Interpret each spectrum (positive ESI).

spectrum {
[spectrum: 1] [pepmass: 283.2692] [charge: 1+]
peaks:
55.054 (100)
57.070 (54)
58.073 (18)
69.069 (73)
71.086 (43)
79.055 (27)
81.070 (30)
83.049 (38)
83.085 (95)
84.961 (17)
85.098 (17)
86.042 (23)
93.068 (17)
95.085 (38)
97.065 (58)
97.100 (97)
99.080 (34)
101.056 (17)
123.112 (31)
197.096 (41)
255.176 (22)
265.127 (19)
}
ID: No annotation. Retention time: 15.6 min.

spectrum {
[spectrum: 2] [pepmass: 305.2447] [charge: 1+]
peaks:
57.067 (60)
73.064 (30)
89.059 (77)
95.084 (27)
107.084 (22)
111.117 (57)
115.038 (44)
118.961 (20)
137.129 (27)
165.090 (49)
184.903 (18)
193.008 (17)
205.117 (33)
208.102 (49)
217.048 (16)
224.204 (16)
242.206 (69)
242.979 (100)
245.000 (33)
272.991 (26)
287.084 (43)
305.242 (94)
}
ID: No annotation. Retention time: 15.5 min.

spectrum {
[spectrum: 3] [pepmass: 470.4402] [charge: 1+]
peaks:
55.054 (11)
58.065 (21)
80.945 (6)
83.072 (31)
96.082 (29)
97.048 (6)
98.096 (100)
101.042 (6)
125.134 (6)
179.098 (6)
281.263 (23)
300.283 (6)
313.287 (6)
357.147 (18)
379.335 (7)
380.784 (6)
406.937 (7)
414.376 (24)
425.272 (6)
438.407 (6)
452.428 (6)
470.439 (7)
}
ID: Ranked ion formulas (unconfirmed): C32H56NO+, score 0.86; C29H60NOS+, score 0.10. If right, neutral C32H55NO, [M+H]+. Assuming C32H56NO+: fragments: 452.428 C32H54N+, 438.407 C31H52N+, 414.376 C28H48NO+, 313.287 C23H37+, 98.096 C6H12N+, 58.065 C3H8N+, 55.054 C4H7+. Losses from the precursor: C4H8 to 414.376. Retention time: 15.8 min.

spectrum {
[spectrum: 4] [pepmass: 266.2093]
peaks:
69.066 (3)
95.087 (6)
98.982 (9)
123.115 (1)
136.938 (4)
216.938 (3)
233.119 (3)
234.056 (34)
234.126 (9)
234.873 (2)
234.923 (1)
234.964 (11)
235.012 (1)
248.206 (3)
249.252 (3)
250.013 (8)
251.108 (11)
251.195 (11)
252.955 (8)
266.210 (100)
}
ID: Composition C14H29NNaO2+; not identified further. Another ion of the same compound would help confirm this. Retention time: 15.8 min.

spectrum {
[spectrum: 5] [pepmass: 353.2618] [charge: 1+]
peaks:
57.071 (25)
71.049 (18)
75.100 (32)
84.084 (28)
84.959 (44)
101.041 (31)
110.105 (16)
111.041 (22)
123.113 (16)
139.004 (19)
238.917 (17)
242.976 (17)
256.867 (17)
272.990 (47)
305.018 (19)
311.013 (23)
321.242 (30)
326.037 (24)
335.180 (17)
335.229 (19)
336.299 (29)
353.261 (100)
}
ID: Best ion formula, uncertain: C23H38K+. Another ion of the same compound would help confirm this. Much of the strong signal is not assigned to this ion. Retention time: 15.7 min.

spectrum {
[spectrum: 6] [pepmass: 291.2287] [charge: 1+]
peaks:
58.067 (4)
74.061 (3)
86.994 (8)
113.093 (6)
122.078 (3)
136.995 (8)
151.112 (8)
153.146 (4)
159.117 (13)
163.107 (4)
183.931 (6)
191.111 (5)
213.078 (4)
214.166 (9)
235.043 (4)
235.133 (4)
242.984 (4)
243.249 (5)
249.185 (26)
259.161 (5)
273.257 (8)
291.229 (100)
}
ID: Best ion formula, uncertain: C17H32NaO2+. Another ion of the same compound would help confirm this. Retention time: 15.8 min.

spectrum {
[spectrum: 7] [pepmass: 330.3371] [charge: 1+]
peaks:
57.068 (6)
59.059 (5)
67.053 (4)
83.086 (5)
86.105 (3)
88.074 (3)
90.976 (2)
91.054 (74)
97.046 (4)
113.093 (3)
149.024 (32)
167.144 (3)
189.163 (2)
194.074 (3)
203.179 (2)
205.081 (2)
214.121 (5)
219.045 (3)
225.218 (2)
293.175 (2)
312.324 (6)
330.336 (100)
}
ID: Best ion formula, uncertain: C20H44NO2+. This scan alone may not settle the call. Retention time: 15.8 min.

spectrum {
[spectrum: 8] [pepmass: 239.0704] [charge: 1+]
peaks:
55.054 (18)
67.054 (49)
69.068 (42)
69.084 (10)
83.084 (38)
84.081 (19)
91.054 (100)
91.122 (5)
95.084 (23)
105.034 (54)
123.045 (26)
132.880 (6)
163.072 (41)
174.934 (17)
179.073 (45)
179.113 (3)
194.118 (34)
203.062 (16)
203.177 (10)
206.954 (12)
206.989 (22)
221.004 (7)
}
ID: Ranked ion formulas (unconfirmed): C7H15N2O5S+, score 0.18. Retention time: 15.7 min.

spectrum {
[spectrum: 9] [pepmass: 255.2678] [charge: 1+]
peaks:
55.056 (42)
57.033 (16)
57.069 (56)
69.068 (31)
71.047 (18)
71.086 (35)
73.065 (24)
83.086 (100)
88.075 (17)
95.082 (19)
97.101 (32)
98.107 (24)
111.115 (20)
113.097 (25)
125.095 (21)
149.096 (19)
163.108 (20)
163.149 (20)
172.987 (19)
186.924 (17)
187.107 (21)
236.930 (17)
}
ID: Not annotated. Retention time: 15.6 min.

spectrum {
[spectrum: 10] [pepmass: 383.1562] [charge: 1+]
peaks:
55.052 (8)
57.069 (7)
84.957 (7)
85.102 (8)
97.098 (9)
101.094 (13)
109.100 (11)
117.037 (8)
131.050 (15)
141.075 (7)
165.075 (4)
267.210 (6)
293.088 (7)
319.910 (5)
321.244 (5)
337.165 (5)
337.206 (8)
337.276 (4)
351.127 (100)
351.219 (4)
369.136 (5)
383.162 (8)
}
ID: Losses from the precursor: CH4O to 351.127. Retention time: 15.8 min.

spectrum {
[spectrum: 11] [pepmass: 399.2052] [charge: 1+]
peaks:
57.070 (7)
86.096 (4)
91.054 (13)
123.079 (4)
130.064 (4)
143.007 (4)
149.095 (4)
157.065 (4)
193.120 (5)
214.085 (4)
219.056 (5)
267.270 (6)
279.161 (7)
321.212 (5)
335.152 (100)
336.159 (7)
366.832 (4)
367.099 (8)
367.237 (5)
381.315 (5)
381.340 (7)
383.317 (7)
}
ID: No annotation. Retention time: 15.7 min.

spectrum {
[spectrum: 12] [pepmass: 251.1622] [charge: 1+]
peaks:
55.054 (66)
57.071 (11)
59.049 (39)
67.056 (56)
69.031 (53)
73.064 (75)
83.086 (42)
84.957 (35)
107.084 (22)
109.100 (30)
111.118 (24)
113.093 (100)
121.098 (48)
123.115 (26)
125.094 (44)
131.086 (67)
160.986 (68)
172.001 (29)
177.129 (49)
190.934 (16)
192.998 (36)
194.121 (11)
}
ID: No confident match or formula. Retention time: 15.4 min.

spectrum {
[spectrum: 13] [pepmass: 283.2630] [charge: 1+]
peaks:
55.053 (49)
57.033 (25) [C3H5O+]
57.071 (23)
67.053 (53) [C5H7+]
69.070 (94) [C5H9+]
71.050 (48) [C4H7O+]
71.086 (100) [C5H11+]
73.043 (24)
81.068 (55)
83.052 (28)
83.086 (95) [C6H11+]
84.958 (27)
95.086 (47) [C7H11+]
97.101 (43) [C7H13+]
99.080 (20) [C6H11O+]
121.101 (18) [C9H13+]
123.079 (18)
123.117 (27) [C9H15+]
149.018 (26)
160.986 (21)
161.096 (42)
250.945 (24)
}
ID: Likely formula C18H34O2 ([M+H]+, ion C18H35O2+). Class: Fatty Acyls. (p = 0.85). Retention time: 15.5 min.

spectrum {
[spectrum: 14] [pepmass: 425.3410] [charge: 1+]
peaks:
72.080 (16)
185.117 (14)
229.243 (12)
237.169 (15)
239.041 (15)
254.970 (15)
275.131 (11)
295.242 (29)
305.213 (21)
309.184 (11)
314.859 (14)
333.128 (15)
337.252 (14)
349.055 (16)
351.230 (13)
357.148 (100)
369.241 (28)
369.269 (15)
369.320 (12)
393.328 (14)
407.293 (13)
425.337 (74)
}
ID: Unknown. Retention time: 15.5 min.

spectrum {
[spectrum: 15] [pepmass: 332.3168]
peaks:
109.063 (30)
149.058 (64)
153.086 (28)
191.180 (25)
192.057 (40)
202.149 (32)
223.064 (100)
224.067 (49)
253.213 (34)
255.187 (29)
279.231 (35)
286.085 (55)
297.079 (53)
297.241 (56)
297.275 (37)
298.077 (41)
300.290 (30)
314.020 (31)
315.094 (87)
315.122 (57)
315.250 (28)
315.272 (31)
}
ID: Losses from the precursor: CH4O to 300.290. Retention time: 15.5 min.

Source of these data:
Mass spectrometer: 6545 Q-TOF LC/MS
Study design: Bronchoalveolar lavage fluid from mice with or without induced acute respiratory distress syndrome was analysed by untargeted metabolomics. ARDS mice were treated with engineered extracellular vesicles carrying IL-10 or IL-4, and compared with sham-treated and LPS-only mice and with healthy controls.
Run type: blank
Project: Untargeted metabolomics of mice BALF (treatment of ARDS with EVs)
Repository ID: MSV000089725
